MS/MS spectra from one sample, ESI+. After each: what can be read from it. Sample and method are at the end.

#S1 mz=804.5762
79.0526 108 / 81.0694 170 = C6H9+ / 83.0851 115 = C6H11+ / 84.0445 98 = C4H6NO+ / 85.1007 175 = C6H13+ / 86.0956 279 = C5H12N+ / 93.0698 184 = C7H9+ / 95.0848 193 = C7H11+ / 98.9824 120 / 102.0537 598 = C4H8NO2+ / 109.0999 136 = C8H13+ / 121.1026 182 = C9H13+ / 125.0004 199 = C2H6O4P+ / 184.0738 999 = C5H15NO4P+ / 185.0750 175 / 339.2884 102 = C21H39O3+ / 341.3058 100 = C21H41O3+ / 603.5386 364 = C39H71O4+ / 604.5371 112 / 605.5519 675 = C39H73O4+ / 606.5469 202 = C38H72NO4+ / 661.6198 160
What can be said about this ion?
Ion formula probably C43H83NO10P+. Observed at 379 s.
Ranked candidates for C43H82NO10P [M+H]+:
- CCCCCCCCC=CCCCCCCCC(=O)OC(COC(=O)CCCCCCCCCCCCCCCCC)COP(=O)(O)OCCNCC(=O)O: 0.15
- something else: 0.85

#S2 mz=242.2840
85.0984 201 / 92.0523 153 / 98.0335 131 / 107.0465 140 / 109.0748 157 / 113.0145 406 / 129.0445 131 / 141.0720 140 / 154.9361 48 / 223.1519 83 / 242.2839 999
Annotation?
Ion formula probably C16H36N+. Much of the strong signal is not assigned to this ion. Observed at 379 s.

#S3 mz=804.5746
79.0539 67 = C6H7+ / 81.0705 180 = C6H9+ / 83.0850 180 = C6H11+ / 84.0444 69 = C4H6NO+ / 85.1010 56 = C6H13+ / 86.0951 161 = C5H12N+ / 87.0436 71 = C4H7O2+ / 95.0850 170 = C7H11+ / 97.1006 94 = C7H13+ / 102.0535 312 = C4H8NO2+ / 107.0844 52 = C8H11+ / 109.0989 167 / 121.0995 85 / 125.0012 103 = C2H6O4P+ / 135.1170 64 = C10H15+ / 184.0742 999 / 341.3038 65 = C21H41O3+ / 603.5375 253 = C39H71O4+ / 604.5366 133 / 605.5508 385 = C39H73O4+ / 606.5555 270 / 661.6056 67
Which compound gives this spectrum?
Ion formula probably C43H83NO10P+. Observed at 381 s.
Ranked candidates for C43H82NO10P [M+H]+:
- CCCCCCCCC=CCCCCCCCC(=O)OC(COC(=O)CCCCCCCCCCCCCCCCC)COP(=O)(O)OCCNCC(=O)O: 0.15
- something else: 0.85

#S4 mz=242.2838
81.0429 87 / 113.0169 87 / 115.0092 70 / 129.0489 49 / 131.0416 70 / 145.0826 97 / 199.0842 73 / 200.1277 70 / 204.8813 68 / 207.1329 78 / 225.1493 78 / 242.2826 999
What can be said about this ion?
Ion formula probably C16H36N+. Observed at 381 s.

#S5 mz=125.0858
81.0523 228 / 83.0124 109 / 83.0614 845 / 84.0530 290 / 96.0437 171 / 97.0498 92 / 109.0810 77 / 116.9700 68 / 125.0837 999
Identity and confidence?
No confident formula. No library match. Observed at 382 s.

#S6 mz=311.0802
79.0510 120 / 81.0432 117 = C4H5N2+ / 82.0283 124 = C4H4NO+ / 92.0486 469 = C6H6N+ / 95.0865 108 = C7H11+ / 99.0535 152 / 108.0438 999 = C6H6NO+ / 110.0717 86 = C5H8N3+ / 111.0143 98 / 123.0823 133 / 141.0512 247 / 156.0123 247 = C6H6NO2S+ / 156.0768 431 = C6H10N3O2+ / 157.0463 86 / 173.0653 101 / 181.0851 60 = C10H13O3+ / 224.1029 76 = C10H14N3O3+ / 236.0237 117 / 237.1105 98 / 254.1333 133 / 293.1743 60 / 311.0807 349 = C12H15N4O4S+ (precursor)
What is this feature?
Likely Sulfadimethoxine, COc1cc(NS(=O)(=O)c2ccc(N)cc2)nc(OC)n1 (C12H14N4O4S, [M+H]+). Likely class: Benzene and substituted derivatives. Observed at 382 s.
Ranked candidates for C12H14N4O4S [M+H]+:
- Sulfadimethoxine, COc1cc(NS(=O)(=O)c2ccc(N)cc2)nc(OC)n1: 0.84
- something else: 0.16

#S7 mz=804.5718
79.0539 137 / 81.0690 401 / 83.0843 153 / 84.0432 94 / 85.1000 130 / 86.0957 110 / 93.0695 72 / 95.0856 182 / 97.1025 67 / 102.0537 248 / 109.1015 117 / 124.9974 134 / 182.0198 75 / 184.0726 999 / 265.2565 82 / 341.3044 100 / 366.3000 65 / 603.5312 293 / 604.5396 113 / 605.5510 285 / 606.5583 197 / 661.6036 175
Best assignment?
Small ions: 109.1015 C8H13+, 102.0537 C4H8NO2+, 97.1025 C7H13+, 86.0957 C5H12N+, 85.1000 C6H13+, 83.0843 C6H11+. No confident formula. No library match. Observed at 382 s.

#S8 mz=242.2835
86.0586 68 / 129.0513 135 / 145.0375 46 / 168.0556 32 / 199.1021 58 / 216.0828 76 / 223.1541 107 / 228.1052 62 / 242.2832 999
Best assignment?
Ion formula probably C16H36N+. Observed at 383 s.

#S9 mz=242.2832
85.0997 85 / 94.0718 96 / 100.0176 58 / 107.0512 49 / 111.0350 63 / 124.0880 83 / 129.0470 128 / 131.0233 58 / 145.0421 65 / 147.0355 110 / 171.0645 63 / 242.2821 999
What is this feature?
Ion formula C16H36N+; adduct and structure open. This scan alone may not settle the call. Observed at 384 s.

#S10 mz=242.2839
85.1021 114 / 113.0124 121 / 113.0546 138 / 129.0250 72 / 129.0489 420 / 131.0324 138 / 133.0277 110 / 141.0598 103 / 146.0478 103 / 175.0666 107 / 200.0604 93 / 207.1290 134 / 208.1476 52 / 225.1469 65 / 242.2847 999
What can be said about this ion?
Ion formula probably C16H36N+. Much of the strong signal is not assigned to this ion. Observed at 385 s.

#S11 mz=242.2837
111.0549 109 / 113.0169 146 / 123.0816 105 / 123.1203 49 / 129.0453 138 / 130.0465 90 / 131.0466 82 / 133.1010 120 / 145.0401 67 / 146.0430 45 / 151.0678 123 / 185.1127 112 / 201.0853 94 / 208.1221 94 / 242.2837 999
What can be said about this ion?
Ion formula C16H36N+; adduct and structure open. This scan alone may not settle the call. Observed at 386 s.

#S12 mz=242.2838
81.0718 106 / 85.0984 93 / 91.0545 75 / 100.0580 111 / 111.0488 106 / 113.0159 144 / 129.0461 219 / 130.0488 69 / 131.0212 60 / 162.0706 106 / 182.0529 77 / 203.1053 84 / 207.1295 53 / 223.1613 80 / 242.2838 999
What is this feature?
Ion formula C16H36N+; adduct and structure open. This scan alone may not settle the call. Observed at 387 s.

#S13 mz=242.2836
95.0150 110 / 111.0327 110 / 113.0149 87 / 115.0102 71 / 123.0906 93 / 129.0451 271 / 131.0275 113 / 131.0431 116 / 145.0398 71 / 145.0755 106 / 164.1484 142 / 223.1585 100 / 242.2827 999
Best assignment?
Ion formula C16H36N+; adduct and structure open. This scan alone may not settle the call. Observed at 388 s.

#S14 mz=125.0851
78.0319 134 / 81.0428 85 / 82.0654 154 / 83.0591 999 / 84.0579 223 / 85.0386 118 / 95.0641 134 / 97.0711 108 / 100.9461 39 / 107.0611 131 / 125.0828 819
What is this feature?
Small ions: 82.0654 C5H8N+. No confident formula. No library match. Observed at 389 s.

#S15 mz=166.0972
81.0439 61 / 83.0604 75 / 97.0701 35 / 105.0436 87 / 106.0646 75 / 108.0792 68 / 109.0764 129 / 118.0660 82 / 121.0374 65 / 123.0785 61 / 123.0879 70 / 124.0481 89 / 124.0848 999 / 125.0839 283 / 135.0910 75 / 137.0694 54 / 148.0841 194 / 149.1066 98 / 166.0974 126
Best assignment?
C8H12N3O+; most likely C8H11N3O as [M+H]+. No structure assigned. Much of the strong signal is not assigned to this ion. Observed at 391 s.

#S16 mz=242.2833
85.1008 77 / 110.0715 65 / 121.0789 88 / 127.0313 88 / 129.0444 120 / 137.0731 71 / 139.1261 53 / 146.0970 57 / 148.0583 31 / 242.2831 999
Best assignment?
Ion formula probably C16H36N+. Observed at 393 s.

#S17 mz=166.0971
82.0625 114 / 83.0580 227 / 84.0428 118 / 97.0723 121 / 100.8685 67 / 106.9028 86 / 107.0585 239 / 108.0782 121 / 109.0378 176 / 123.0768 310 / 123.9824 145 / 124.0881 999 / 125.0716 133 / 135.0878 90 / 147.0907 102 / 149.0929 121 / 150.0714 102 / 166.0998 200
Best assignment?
Ion formula C8H12N3O+; adduct and structure open. This scan alone may not settle the call. Much of the strong signal is not assigned to this ion. Observed at 393 s.

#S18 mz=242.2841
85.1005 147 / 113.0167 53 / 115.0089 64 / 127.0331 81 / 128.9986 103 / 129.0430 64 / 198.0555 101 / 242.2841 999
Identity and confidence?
Ion formula C16H36N+; adduct and structure open. Observed at 393 s.

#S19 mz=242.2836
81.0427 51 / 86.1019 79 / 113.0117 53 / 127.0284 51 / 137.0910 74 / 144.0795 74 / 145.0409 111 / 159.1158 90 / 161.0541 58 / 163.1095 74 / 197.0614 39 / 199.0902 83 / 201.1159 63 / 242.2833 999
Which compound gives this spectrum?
Ion formula probably C16H36N+. This scan alone may not settle the call. Observed at 395 s.

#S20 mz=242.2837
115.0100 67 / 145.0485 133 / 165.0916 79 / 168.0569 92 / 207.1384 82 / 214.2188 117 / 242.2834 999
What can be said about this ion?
Ion formula probably C16H36N+. Observed at 395 s.

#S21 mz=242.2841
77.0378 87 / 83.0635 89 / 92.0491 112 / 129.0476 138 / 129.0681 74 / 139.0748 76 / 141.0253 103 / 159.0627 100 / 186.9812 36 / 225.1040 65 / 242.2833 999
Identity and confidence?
Ion formula probably C16H36N+. Observed at 396 s.

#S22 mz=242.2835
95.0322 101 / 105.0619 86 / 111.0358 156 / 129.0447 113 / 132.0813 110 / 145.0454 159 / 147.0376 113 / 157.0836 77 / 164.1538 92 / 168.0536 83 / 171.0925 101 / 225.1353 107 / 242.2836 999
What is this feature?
Ion formula probably C16H36N+. This scan alone may not settle the call. Observed at 398 s.

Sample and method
Mass spectrometer: maXis
Run type: blank
Dataset: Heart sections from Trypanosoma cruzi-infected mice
